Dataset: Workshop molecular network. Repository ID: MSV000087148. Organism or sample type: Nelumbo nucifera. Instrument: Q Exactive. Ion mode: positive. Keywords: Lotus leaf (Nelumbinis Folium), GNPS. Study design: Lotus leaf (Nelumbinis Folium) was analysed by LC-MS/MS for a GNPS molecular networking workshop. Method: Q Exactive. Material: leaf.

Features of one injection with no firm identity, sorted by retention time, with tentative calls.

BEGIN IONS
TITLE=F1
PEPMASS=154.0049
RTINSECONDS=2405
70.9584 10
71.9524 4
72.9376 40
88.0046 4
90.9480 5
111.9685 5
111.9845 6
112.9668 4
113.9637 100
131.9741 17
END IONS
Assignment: Likely inorganic or metal-containing ion.

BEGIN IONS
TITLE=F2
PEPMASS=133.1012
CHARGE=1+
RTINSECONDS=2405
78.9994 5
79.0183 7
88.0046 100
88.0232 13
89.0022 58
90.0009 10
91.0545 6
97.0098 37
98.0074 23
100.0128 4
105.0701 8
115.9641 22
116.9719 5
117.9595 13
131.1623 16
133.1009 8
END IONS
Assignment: Ion formula C10H13+; adduct and structure open. May be an in-source fragment. Some main peaks are unassigned, so the spectrum may be mixed.

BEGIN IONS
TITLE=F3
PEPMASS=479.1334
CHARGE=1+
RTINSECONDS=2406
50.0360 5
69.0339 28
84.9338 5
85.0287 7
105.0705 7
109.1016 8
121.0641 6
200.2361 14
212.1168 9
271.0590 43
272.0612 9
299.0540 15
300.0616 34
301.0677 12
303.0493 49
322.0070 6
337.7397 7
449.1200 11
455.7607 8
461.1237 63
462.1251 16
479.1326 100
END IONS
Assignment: Ion formula probably C26H23O9+.

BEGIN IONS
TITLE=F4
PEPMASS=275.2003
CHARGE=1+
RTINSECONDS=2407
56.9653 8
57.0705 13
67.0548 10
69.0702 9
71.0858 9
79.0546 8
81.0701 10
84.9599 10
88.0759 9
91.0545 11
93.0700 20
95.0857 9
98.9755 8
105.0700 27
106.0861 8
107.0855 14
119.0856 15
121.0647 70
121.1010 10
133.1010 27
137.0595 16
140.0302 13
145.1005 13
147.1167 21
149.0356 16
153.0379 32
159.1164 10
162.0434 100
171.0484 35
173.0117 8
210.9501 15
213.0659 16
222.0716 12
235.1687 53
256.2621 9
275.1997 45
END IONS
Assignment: Ion formula C18H27O2+; adduct and structure open.
Peaks:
275.1997 C18H27O2+ precursor
235.1687 C15H23O2+ loss of C3H4
159.1164 C12H15+
147.1167 C11H15+
145.1005 C11H13+
137.0595 C8H9O2+
133.1010 C10H13+
121.1010 C9H13+
121.0647 C8H9O+
119.0856 C9H11+
107.0855 C8H11+
105.0700 C8H9+
95.0857 C7H11+
93.0700 C7H9+
91.0545 C7H7+
81.0701 C6H9+
79.0546 C6H7+
71.0858 C5H11+
69.0702 C5H9+
67.0548 C5H7+
57.0705 C4H9+

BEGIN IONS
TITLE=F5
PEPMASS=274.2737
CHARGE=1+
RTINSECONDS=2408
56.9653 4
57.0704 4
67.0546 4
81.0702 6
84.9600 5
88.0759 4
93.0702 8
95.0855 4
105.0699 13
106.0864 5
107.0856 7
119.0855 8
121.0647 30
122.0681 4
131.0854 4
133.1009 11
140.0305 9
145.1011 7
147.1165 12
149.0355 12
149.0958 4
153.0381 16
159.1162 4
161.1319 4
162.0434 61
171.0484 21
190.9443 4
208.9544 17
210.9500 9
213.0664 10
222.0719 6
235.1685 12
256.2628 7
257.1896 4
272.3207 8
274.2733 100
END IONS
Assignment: Ion C16H36NO2+, likely [M+NH4]+ of C16H32O2; structure open.

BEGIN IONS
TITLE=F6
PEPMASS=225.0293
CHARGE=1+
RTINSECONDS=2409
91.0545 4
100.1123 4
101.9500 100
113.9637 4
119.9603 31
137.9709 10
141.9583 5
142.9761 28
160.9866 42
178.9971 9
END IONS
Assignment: Likely inorganic or metal-containing ion.

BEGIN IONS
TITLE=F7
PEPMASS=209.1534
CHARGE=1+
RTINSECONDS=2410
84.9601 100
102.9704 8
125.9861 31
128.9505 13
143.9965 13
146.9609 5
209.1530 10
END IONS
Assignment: Ion formula probably C13H21O2+. This spectrum alone may not be enough to confirm it. Some main peaks are unassigned, so the spectrum may be mixed.

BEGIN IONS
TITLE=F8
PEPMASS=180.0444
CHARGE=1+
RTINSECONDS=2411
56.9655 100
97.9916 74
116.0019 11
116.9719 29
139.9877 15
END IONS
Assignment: Likely calcium adduct ion: CaC6H10N3O+.

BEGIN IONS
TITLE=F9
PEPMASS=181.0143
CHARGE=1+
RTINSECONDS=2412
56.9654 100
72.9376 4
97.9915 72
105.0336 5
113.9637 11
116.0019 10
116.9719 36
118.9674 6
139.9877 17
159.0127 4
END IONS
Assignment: Likely inorganic or metal-containing ion.

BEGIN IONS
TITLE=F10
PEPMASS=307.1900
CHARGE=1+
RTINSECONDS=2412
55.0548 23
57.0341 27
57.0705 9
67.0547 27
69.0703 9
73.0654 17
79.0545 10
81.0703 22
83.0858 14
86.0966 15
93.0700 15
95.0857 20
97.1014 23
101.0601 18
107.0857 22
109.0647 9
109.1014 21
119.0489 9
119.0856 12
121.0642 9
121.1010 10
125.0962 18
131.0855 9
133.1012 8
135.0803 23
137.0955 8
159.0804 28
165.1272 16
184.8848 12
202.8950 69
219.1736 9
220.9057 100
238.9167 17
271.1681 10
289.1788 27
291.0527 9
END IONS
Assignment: Neutral losses: H2O to 289.1788. By mass alone: 165.1272 C11H17O+, 135.0803 C9H11O+, 133.1012 C10H13+, 131.0855 C10H11+, 125.0962 C8H13O+, 121.1010 C9H13+, 119.0856 C9H11+, 119.0489 C8H7O+, 109.1014 C8H13+, 109.0647 C7H9O+, 107.0857 C8H11+, 101.0601 C5H9O2+, 97.1014 C7H13+, 95.0857 C7H11+, 93.0700 C7H9+, 86.0966 C5H12N+, 83.0858 C6H11+, 81.0703 C6H9+, 79.0545 C6H7+, 73.0654 C4H9O+, 69.0703 C5H9+, 67.0547 C5H7+. Possible markers: 86.0966 (leucine or isoleucine immonium).

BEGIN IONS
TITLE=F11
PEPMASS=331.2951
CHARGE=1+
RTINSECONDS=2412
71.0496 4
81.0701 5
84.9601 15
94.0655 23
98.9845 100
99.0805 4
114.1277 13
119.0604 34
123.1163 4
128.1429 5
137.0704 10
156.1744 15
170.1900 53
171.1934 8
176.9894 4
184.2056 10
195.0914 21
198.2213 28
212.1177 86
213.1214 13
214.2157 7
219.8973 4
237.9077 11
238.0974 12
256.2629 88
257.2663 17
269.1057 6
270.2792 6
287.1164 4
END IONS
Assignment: Neutral losses: C2H5NO2 to 256.2629. By mass alone: 170.1900 C11H24N+, 156.1744 C10H22N+, 119.0604 C7H7N2+, 114.1277 C7H16N+, 94.0655 C6H8N+, 81.0701 C6H9+.

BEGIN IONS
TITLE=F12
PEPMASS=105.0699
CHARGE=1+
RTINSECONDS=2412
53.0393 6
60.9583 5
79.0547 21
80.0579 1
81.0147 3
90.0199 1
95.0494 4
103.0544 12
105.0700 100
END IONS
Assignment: Ion formula probably C8H9+. This scan alone may not settle the call.
Peaks:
105.0700 C8H9+ precursor
79.0547 C6H7+ loss of C2H2
53.0393 C4H5+ loss of C4H4

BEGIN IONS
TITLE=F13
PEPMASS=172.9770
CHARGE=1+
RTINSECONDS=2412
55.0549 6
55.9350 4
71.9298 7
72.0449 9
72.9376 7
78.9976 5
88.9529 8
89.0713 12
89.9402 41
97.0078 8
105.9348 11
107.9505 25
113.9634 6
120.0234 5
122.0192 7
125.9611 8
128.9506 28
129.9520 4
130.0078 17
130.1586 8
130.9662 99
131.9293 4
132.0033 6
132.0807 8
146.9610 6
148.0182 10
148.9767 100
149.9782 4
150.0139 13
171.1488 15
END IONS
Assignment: Likely inorganic or metal-containing ion.

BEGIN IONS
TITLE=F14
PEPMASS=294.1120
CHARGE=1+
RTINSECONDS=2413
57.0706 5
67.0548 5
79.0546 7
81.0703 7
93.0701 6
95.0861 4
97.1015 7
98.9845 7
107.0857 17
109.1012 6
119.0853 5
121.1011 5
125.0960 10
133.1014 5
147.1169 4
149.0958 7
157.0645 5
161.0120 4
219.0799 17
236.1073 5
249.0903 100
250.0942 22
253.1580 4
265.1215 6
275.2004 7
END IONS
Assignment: Candidate ion formulas, none certain: C10H20N3O5S+, score 0.25. Neutral losses: CH3NO to 249.0903, C2H5NO2 to 219.0799. By mass alone: 157.0645 C11H9O+, 125.0960 C8H13O+, 109.1012 C8H13+, 107.0857 C8H11+, 97.1015 C7H13+, 93.0701 C7H9+, 81.0703 C6H9+, 79.0546 C6H7+.

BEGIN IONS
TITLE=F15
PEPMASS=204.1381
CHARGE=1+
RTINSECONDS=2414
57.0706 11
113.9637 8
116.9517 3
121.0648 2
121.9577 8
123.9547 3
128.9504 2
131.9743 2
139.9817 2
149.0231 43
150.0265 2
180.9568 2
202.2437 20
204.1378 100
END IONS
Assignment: Ion formula probably C13H18NO+.

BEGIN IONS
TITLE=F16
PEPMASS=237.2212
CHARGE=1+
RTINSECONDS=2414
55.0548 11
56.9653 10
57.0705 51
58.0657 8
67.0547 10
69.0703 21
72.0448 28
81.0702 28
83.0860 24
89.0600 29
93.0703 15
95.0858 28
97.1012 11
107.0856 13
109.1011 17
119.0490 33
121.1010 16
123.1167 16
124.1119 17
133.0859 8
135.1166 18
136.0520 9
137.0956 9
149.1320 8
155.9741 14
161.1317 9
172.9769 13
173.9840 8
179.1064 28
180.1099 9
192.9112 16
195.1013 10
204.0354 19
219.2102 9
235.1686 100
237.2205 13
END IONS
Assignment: Ion formula C16H29O+; adduct and structure open.
